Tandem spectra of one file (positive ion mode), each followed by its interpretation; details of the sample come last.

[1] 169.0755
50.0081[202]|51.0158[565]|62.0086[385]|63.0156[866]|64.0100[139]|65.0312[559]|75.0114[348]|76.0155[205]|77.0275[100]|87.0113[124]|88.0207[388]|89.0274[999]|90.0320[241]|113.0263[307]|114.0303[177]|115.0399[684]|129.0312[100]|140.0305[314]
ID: Composition C11H9N2+; not identified further. A better scan would help confirm this. Some main peaks are unassigned, so the spectrum may be mixed. Observed at 69 s.

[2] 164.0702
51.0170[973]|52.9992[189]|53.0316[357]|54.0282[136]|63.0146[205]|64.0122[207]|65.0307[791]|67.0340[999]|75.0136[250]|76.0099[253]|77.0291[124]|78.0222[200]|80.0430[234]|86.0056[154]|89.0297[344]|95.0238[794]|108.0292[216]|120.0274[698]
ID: Best ion formula, uncertain: C9H10NO2+. A better scan would help confirm this. Some main peaks are unassigned, so the spectrum may be mixed. Observed at 70 s.

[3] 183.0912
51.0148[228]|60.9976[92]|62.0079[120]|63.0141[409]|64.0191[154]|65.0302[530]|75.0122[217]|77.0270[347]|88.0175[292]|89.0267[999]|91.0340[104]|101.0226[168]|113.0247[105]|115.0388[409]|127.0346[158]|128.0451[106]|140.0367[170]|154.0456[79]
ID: Composition C12H11N2+; not identified further. A better scan would help confirm this. Some main peaks are unassigned, so the spectrum may be mixed. Observed at 72 s.

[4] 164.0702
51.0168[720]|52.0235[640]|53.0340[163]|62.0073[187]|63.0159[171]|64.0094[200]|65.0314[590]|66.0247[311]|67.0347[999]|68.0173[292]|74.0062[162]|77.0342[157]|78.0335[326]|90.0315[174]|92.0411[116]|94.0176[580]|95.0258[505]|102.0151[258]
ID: Best ion formula, uncertain: C9H10NO2+. A better scan would help confirm this. Some main peaks are unassigned, so the spectrum may be mixed. Observed at 70 s.

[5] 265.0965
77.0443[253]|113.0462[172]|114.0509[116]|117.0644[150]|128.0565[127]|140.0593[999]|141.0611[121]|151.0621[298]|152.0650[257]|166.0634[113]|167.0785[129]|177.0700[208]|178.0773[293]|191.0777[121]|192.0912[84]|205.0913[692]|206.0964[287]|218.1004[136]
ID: Best ion formula, uncertain: C16H13N2O2+. A better scan would help confirm this. Observed at 78 s.

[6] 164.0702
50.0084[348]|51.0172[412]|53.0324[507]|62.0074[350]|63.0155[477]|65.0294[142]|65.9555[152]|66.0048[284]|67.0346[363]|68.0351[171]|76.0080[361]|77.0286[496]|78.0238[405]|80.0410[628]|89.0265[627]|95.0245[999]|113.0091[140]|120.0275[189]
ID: Best ion formula, uncertain: C9H10NO2+. A better scan would help confirm this. Some main peaks are unassigned, so the spectrum may be mixed. Observed at 71 s.

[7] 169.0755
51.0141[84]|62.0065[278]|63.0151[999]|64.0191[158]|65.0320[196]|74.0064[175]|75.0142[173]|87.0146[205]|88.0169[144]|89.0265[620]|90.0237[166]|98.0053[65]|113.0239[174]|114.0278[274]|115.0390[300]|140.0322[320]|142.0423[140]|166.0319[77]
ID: Composition C11H9N2+; not identified further. A better scan would help confirm this. Some main peaks are unassigned, so the spectrum may be mixed. Observed at 69 s.

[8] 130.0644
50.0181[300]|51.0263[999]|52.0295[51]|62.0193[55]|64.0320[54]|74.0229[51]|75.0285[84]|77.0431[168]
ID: Composition C9H8N+; not identified further. Some main peaks are unassigned, so the spectrum may be mixed. Observed at 78 s.

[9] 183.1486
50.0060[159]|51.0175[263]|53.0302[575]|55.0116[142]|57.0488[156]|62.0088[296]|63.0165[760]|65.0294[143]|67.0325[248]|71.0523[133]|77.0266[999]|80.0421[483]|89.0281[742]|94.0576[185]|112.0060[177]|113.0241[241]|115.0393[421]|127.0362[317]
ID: Best ion formula, uncertain: C10H19N2O+. A better scan would help confirm this. Some main peaks are unassigned, so the spectrum may be mixed. Observed at 77 s.

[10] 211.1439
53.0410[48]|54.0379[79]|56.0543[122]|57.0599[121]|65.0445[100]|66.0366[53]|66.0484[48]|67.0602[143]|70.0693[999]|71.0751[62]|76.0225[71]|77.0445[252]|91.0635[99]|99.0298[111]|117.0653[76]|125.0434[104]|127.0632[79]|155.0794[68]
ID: Best ion formula, uncertain: C11H19N2O2+. Some main peaks are unassigned, so the spectrum may be mixed. Observed at 79 s.

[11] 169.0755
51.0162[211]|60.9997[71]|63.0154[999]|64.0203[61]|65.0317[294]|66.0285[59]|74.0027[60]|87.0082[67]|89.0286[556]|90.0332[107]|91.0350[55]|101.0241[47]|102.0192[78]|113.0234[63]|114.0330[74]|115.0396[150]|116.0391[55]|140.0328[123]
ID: Composition C11H9N2+; not identified further. A better scan would help confirm this. Some main peaks are unassigned, so the spectrum may be mixed. Observed at 70 s.

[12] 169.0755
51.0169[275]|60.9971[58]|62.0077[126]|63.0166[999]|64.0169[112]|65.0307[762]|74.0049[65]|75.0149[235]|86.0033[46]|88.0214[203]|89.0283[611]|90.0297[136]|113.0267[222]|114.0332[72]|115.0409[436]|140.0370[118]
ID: Composition C11H9N2+; not identified further. A better scan would help confirm this. Some main peaks are unassigned, so the spectrum may be mixed. Observed at 68 s.

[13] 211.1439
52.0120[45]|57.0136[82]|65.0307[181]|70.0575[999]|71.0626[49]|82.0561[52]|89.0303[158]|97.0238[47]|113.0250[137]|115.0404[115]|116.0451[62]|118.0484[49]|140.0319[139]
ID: Best ion formula, uncertain: C11H19N2O2+. A better scan would help confirm this. Some main peaks are unassigned, so the spectrum may be mixed. Observed at 70 s.

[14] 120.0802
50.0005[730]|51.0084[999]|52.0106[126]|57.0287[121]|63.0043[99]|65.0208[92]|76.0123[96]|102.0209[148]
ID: Composition C8H10N+; not identified further. A better scan would help confirm this. Some main peaks are unassigned, so the spectrum may be mixed. Observed at 81 s.

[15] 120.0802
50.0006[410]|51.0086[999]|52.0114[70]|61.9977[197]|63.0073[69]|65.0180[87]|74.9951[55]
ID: Best ion formula, uncertain: C8H10N+. A better scan would help confirm this. (p = 0.75). Observed at 80 s.

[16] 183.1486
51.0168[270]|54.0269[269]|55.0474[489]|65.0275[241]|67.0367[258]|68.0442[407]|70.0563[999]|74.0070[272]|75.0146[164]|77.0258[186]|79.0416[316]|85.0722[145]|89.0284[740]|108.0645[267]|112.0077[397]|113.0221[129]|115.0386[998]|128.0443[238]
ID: Best ion formula, uncertain: C10H19N2O+. A better scan would help confirm this. Some main peaks are unassigned, so the spectrum may be mixed. Observed at 76 s.

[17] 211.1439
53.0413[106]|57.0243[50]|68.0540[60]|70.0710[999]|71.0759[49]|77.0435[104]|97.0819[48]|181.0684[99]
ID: Composition C11H19N2O2+; not identified further. A better scan would help confirm this. Some main peaks are unassigned, so the spectrum may be mixed. Observed at 78 s.

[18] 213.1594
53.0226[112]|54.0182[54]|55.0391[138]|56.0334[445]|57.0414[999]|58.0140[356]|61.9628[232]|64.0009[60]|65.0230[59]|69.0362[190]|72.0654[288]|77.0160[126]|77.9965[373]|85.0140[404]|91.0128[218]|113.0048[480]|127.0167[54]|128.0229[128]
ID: Best ion formula, uncertain: C11H21N2O2+. A better scan would help confirm this. Some main peaks are unassigned, so the spectrum may be mixed. Observed at 81 s.

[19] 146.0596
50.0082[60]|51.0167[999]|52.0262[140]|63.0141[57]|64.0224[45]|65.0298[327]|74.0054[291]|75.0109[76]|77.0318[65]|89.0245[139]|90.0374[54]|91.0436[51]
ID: Composition C9H8NO+; not identified further. Some main peaks are unassigned, so the spectrum may be mixed. Observed at 69 s.

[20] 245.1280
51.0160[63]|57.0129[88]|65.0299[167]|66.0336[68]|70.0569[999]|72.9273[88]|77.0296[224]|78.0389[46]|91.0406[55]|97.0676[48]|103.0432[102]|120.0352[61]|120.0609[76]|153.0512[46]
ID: Best ion formula, uncertain: C14H17N2O2+. A better scan would help confirm this. Some main peaks are unassigned, so the spectrum may be mixed. Observed at 76 s.

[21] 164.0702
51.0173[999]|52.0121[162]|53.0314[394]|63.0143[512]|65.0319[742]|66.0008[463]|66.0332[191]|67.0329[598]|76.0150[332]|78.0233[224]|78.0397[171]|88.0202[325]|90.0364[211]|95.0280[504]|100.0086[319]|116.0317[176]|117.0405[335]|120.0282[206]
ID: Composition C9H10NO2+; not identified further. A better scan would help confirm this. Some main peaks are unassigned, so the spectrum may be mixed. Observed at 70 s.

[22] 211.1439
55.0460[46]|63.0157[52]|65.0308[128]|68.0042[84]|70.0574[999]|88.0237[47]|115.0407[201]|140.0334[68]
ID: Best ion formula, uncertain: C11H19N2O2+. A better scan would help confirm this. Some main peaks are unassigned, so the spectrum may be mixed. Observed at 71 s.

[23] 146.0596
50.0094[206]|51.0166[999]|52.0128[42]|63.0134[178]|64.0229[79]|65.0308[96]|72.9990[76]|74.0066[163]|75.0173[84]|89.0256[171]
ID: Composition C9H8NO+; not identified further. Some main peaks are unassigned, so the spectrum may be mixed. Observed at 68 s.

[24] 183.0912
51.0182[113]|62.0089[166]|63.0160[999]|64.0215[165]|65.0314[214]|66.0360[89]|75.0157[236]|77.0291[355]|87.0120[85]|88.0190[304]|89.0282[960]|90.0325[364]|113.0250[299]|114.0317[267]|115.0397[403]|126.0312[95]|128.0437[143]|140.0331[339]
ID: Best ion formula, uncertain: C12H11N2+. A better scan would help confirm this. Some main peaks are unassigned, so the spectrum may be mixed. Observed at 70 s.

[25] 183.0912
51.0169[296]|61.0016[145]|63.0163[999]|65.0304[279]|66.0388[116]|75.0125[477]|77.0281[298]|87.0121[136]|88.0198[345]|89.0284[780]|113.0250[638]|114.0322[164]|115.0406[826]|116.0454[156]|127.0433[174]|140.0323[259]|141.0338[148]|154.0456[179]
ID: Best ion formula, uncertain: C12H11N2+. A better scan would help confirm this. Some main peaks are unassigned, so the spectrum may be mixed. Observed at 71 s.

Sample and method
Source: Antarctic bacteria
Acquired on: Agilent QTOF
Medium: M2
Data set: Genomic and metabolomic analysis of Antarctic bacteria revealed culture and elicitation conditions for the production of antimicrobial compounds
